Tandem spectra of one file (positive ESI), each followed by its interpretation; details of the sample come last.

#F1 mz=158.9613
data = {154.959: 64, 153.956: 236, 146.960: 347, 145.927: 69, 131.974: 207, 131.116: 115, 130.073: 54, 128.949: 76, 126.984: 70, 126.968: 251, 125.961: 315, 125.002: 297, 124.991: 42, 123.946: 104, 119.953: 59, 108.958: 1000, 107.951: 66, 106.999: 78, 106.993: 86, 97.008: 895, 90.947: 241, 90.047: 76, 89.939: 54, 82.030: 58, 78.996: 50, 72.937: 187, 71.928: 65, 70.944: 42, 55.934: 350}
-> Likely inorganic or metal-containing ion. Observed at 119 s.

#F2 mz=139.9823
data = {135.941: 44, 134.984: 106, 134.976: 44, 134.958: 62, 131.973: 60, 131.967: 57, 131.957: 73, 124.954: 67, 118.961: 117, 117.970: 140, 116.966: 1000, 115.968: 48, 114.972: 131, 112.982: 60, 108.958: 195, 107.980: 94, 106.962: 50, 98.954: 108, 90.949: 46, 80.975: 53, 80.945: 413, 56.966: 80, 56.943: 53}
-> Likely inorganic or metal-containing ion. Observed at 119 s.

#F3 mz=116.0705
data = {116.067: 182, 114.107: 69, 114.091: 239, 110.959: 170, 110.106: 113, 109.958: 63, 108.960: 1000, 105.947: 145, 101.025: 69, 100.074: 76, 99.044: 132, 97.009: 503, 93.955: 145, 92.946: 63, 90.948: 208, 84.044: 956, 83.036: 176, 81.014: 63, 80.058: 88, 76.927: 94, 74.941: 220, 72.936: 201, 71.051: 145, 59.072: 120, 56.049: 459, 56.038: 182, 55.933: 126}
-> Precursor loses NH3 to 99.044, CH4O to 84.044, C2H4O2 to 56.049. Assigned ions: 99.044 C5H7O2+, 84.044 C4H6NO+, 56.049 C3H6N+. Ion C5H10NO2+, likely [M+H]+ of C5H9NO2; structure open. Some main peaks are unassigned, so the spectrum may be mixed. Observed at 120 s.

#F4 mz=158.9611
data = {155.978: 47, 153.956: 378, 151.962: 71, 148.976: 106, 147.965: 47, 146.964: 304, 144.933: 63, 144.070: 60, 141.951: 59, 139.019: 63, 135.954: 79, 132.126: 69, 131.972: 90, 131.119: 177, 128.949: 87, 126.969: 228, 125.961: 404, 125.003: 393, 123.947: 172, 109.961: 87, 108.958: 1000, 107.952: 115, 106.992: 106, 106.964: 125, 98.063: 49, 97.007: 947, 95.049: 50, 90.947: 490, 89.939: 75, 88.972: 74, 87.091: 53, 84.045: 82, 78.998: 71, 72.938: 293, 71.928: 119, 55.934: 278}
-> Likely inorganic or metal-containing ion. Observed at 121 s.

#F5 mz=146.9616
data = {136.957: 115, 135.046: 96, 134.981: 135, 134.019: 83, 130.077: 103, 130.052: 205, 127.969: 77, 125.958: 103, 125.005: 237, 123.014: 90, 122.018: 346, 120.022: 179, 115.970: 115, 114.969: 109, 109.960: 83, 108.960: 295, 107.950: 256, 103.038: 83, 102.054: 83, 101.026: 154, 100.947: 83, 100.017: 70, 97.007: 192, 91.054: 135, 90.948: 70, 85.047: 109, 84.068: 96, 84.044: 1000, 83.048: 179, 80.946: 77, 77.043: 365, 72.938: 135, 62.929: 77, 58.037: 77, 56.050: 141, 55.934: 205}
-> Ion formula probably C2H5Cl2O3+. This ion alone may not settle the call. Some main peaks are unassigned, so the spectrum may be mixed. Observed at 121 s.

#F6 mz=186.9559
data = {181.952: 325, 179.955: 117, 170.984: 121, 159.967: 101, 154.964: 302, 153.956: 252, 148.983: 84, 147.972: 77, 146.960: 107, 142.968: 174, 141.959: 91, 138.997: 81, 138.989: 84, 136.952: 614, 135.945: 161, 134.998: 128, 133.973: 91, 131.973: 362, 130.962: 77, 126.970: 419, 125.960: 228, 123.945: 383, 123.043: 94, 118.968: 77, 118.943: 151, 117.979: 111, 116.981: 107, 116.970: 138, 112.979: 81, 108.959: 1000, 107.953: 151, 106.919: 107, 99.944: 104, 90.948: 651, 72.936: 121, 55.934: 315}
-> Likely inorganic or metal-containing ion. Observed at 122 s.

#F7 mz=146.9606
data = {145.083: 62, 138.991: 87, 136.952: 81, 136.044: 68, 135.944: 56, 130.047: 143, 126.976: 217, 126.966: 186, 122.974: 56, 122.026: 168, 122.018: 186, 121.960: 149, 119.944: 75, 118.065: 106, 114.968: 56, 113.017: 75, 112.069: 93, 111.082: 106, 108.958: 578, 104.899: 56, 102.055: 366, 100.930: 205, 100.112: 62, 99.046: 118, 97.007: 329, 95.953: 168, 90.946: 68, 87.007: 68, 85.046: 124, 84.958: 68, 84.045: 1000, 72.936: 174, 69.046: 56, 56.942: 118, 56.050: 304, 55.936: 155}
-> Ion formula probably C2H5Cl2O3+. This ion alone may not settle the call. Some main peaks are unassigned, so the spectrum may be mixed. Observed at 122 s.

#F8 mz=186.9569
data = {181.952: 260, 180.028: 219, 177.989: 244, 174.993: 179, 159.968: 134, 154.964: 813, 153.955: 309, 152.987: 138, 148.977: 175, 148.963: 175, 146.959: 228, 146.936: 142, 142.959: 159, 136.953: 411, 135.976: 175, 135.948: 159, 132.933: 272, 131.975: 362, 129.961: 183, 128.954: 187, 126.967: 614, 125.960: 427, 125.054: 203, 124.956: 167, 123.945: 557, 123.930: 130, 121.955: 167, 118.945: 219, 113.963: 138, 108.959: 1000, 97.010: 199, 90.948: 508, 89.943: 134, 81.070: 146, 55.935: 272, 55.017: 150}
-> Likely inorganic or metal-containing ion. Observed at 123 s.

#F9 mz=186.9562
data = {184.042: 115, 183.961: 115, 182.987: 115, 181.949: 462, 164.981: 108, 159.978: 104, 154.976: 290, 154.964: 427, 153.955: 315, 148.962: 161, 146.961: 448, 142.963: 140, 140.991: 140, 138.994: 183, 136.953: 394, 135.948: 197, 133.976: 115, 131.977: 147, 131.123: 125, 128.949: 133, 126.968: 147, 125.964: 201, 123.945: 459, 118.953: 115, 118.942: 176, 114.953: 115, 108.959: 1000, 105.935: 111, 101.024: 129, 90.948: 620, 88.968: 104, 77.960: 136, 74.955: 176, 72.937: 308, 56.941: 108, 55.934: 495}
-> Likely inorganic or metal-containing ion. Observed at 124 s.

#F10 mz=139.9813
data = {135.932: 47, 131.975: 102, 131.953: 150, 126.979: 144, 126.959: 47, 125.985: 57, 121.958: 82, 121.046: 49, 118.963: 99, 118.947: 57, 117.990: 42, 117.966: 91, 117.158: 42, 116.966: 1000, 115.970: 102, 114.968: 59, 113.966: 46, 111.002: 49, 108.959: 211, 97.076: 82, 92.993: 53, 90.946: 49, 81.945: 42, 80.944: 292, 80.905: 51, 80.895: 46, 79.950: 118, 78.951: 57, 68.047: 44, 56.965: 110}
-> Likely inorganic or metal-containing ion. Observed at 124 s.

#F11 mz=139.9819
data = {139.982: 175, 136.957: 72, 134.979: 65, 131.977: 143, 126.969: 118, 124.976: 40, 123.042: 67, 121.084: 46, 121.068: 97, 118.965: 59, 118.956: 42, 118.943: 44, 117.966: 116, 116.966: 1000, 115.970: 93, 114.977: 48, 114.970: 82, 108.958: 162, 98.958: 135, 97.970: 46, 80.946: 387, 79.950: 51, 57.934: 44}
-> Likely inorganic or metal-containing ion. Observed at 125 s.

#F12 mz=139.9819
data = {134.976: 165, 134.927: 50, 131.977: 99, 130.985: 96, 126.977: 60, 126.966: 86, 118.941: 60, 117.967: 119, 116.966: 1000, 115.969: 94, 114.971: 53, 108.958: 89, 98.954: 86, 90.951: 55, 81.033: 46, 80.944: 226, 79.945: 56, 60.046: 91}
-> Likely inorganic or metal-containing ion. Observed at 126 s.

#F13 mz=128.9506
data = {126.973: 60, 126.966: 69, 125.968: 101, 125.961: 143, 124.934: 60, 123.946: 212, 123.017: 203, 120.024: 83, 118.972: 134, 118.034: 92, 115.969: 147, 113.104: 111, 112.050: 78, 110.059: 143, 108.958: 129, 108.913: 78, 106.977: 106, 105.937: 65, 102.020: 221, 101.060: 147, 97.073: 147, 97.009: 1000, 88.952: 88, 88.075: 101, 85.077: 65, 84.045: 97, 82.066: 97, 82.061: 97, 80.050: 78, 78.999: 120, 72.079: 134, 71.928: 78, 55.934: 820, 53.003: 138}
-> Ion formula probably C2H3Cl2O2+. This scan alone may not settle the call. Some main peaks are unassigned, so the spectrum may be mixed. Observed at 128 s.

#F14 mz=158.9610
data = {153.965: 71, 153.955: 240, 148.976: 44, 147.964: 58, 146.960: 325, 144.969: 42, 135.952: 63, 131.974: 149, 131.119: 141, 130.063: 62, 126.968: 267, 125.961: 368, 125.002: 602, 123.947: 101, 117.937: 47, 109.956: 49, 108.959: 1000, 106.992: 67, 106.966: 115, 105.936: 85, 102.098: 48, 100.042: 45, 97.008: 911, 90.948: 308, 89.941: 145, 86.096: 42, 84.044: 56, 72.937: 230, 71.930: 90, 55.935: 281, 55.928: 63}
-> Likely inorganic or metal-containing ion. Observed at 131 s.

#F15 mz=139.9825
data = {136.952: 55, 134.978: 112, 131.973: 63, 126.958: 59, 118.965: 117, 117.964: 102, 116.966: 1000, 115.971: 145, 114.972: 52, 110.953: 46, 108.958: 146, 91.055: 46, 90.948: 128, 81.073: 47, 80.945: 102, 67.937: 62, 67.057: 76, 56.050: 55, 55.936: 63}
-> Likely inorganic or metal-containing ion. Observed at 131 s.

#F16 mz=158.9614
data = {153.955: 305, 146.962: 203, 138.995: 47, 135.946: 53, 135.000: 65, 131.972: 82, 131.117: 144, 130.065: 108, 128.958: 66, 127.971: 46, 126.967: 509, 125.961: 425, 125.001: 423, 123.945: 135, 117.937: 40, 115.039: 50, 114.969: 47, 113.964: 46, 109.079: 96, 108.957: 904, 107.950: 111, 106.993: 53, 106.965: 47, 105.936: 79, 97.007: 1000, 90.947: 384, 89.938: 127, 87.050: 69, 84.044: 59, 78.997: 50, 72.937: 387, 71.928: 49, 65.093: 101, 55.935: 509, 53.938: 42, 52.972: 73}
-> Likely inorganic or metal-containing ion. Observed at 132 s.

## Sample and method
Source: Dictyotales
MS platform: UHPLC-ESI-MS qTof
Preparation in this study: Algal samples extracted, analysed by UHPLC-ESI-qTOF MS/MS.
Dataset: Dictyotales metabolomes and phylogeny project
Keywords: Dictyotales, Biogeography, Chemotaxonomy, Phylogeny
Repository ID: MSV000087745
